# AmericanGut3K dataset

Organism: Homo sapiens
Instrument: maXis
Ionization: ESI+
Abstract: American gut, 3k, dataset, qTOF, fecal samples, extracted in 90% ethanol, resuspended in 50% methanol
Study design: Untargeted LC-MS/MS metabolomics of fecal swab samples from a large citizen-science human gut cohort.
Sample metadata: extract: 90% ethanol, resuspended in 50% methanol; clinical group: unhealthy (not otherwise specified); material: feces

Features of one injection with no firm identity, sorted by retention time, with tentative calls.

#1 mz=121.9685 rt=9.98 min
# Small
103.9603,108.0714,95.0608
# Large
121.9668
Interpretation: Reads as inorganic or metal-containing ion. This scan alone may not settle the call.

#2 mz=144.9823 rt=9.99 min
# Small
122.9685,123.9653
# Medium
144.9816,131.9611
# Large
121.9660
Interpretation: Reads as inorganic or metal-containing ion.

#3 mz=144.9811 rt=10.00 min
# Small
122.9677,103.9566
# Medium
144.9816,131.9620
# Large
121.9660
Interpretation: Reads as inorganic or metal-containing ion.

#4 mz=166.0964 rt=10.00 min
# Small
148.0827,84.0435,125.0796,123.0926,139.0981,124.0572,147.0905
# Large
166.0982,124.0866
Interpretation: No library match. Formula: undetermined. Precursor loses C2H2O to 124.0866. Fragments with one fitting formula: 124.0866 C6H10N3+.

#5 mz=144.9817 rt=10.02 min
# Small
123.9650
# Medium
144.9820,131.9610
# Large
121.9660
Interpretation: Reads as inorganic or metal-containing ion.

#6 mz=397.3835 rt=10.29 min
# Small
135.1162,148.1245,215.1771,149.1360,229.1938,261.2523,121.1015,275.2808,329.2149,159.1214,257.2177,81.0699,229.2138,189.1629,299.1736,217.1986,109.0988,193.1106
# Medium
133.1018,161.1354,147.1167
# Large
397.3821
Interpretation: Tentative composition C29H49+.

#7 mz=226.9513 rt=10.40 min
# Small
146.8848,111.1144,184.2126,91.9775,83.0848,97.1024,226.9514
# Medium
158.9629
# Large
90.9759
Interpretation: Likely salt cluster ion: C3HO4F3Na3+.

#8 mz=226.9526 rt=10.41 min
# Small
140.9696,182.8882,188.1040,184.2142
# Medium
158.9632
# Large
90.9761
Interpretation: Reads as inorganic or metal-containing ion.

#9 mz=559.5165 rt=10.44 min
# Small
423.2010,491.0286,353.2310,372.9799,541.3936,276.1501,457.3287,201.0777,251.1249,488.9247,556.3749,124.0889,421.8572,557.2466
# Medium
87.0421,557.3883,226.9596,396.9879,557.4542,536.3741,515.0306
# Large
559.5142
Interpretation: Tentative composition C34H68N2NaO2+. This ion alone may not settle the call.

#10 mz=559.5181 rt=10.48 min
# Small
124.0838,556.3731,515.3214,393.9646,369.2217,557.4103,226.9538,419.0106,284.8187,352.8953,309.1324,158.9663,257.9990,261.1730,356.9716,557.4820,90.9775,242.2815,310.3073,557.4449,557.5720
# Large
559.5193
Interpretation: Tentative composition C34H68N2NaO2+. This ion alone may not settle the call.
